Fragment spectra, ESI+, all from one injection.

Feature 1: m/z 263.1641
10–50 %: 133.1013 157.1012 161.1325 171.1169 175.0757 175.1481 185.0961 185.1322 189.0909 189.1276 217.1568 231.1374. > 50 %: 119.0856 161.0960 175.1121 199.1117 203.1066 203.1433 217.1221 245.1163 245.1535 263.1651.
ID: Ion formula C16H23O3+; adduct and structure open. Elutes at 55 s.
Peaks:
  m/z 119.0856 C9H11+
  m/z 133.1013 C10H13+
  m/z 157.1012 C12H13+
  m/z 161.0960 C11H13O+
  m/z 161.1325 C12H17+
  m/z 171.1169 C13H15+
  m/z 175.0757 C11H11O2+
  m/z 175.1121 C12H15O+
  m/z 175.1481 C13H19+
  m/z 185.0961 C13H13O+
  m/z 185.1322 C14H17+
  m/z 189.0909 C12H13O2+
  m/z 189.1276 C13H17O+
  m/z 199.1117 C14H15O+
  m/z 203.1066 C13H15O2+
  m/z 203.1433 C14H19O+
  m/z 217.1221 C14H17O2+
  m/z 245.1535 C16H21O2+
  m/z 263.1651 precursor

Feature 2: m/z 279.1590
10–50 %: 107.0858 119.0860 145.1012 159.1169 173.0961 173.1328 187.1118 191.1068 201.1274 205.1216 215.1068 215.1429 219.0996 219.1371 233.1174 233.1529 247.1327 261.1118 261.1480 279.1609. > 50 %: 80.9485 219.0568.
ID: Ion C16H23O4+, likely [M+H]+ of C16H22O4; structure open. Elutes at 67 s.
Peaks:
  m/z 107.0858 C8H11+
  m/z 119.0860 C9H11+
  m/z 145.1012 C11H13+
  m/z 159.1169 C12H15+
  m/z 173.0961 C12H13O+
  m/z 173.1328 C13H17+
  m/z 187.1118 C13H15O+
  m/z 191.1068 C12H15O2+
  m/z 201.1274 C14H17O+
  m/z 215.1068 C14H15O2+
  m/z 215.1429 C15H19O+
  m/z 233.1174 C14H17O3+
  m/z 247.1327 C15H19O3+
  m/z 279.1609 precursor

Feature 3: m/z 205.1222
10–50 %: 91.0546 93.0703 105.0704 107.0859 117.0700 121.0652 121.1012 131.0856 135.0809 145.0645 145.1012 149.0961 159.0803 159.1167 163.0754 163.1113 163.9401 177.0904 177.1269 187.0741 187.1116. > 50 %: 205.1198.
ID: Neutral losses: C2H2O to 163.1113, CH2O2 to 159.1167, C2H6O to 159.0803, C2H4O2 to 145.1012. Tentative formulas, best first: C13H17O2+, score 0.92. If C13H17O2+: fragments: 187.1116 C13H15O+, 177.1269 C12H17O+, 163.1113 C11H15O+, 163.0754 C10H11O2+, 159.1167 C12H15+, 159.0803 C11H11O+, 149.0961 C10H13O+, 145.1012 C11H13+, 145.0645 C10H9O+, 135.0809 C9H11O+, 131.0856 C10H11+, 121.1012 C9H13+, 121.0652 C8H9O+, 117.0700 C9H9+, 107.0859 C8H11+, 105.0704 C8H9+, 93.0703 C7H9+, 91.0546 C7H7+. Elutes at 84 s.

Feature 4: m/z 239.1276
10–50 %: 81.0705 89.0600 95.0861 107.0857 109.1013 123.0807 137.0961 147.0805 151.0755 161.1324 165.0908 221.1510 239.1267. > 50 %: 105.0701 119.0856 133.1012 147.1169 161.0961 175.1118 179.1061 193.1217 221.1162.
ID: Ion C13H19O4+, likely [M+H]+ of C13H18O4; structure open. Elutes at 90 s.
Peaks:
  m/z 81.0705 C6H9+
  m/z 89.0600 C4H9O2+
  m/z 95.0861 C7H11+
  m/z 105.0701 C8H9+
  m/z 107.0857 C8H11+
  m/z 109.1013 C8H13+
  m/z 119.0856 C9H11+
  m/z 123.0807 C8H11O+
  m/z 133.1012 C10H13+
  m/z 137.0961 C9H13O+
  m/z 147.0805 C10H11O+
  m/z 147.1169 C11H15+
  m/z 151.0755 C9H11O2+
  m/z 161.0961 C11H13O+
  m/z 161.1324 C12H17+
  m/z 165.0908 C10H13O2+
  m/z 175.1118 C12H15O+
  m/z 179.1061 C11H15O2+
  m/z 239.1267 precursor

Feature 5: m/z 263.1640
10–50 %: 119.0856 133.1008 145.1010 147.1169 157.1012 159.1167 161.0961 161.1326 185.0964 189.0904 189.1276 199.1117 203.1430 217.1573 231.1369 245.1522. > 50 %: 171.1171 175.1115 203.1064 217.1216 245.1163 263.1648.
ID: Ion formula C16H23O3+; adduct and structure open. Elutes at 91 s.
Peaks:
  m/z 119.0856 C9H11+
  m/z 133.1008 C10H13+
  m/z 145.1010 C11H13+
  m/z 147.1169 C11H15+
  m/z 157.1012 C12H13+
  m/z 159.1167 C12H15+
  m/z 161.0961 C11H13O+
  m/z 161.1326 C12H17+
  m/z 171.1171 C13H15+
  m/z 175.1115 C12H15O+
  m/z 185.0964 C13H13O+
  m/z 189.1276 C13H17O+
  m/z 199.1117 C14H15O+
  m/z 203.1064 C13H15O2+
  m/z 203.1430 C14H19O+
  m/z 263.1648 precursor

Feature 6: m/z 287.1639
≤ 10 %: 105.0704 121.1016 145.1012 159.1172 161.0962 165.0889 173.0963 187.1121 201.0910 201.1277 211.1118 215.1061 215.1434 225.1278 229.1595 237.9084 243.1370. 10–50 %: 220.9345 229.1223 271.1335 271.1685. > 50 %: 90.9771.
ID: Tentative composition C18H23O3+. Much of the strong signal is not assigned to this ion. Elutes at 96 s.

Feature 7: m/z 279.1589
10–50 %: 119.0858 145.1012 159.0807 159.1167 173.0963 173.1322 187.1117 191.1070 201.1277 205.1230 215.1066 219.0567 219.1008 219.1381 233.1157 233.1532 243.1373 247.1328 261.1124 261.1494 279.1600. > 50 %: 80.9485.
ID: Ion C16H23O4+, likely [M+H]+ of C16H22O4; structure open. Elutes at 97 s.
Peaks:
  m/z 119.0858 C9H11+
  m/z 145.1012 C11H13+
  m/z 159.0807 C11H11O+
  m/z 159.1167 C12H15+
  m/z 173.0963 C12H13O+
  m/z 173.1322 C13H17+
  m/z 187.1117 C13H15O+
  m/z 191.1070 C12H15O2+
  m/z 201.1277 C14H17O+
  m/z 205.1230 C13H17O2+
  m/z 215.1066 C14H15O2+
  m/z 219.1381 C14H19O2+
  m/z 233.1532 C15H21O2+
  m/z 247.1328 C15H19O3+
  m/z 261.1494 C16H21O3+
  m/z 279.1600 precursor

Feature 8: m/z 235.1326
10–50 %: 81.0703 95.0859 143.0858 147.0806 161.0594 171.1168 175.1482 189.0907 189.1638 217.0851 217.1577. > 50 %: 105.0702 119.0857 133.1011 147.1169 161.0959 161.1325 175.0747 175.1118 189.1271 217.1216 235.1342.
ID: Neutral losses: H2O to 217.1216, CH2O2 to 189.1271, C2H4O2 to 175.1118, C2H2O3 to 161.1325. Small ions: 171.1168 C13H15+, 161.1325 C12H17+, 147.1169 C11H15+, 143.0858 C11H11+, 133.1011 C10H13+, 119.0857 C9H11+, 105.0702 C8H9+, 95.0859 C7H11+, 81.0703 C6H9+. Elutes at 102 s.

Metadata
Source given for the study: environmental samples
Acquired on: Q Exactive
Preparation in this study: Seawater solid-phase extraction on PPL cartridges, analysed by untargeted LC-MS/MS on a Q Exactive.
Extract: PPL solid-phase extraction
Material: coastal sea water DOM
Dataset: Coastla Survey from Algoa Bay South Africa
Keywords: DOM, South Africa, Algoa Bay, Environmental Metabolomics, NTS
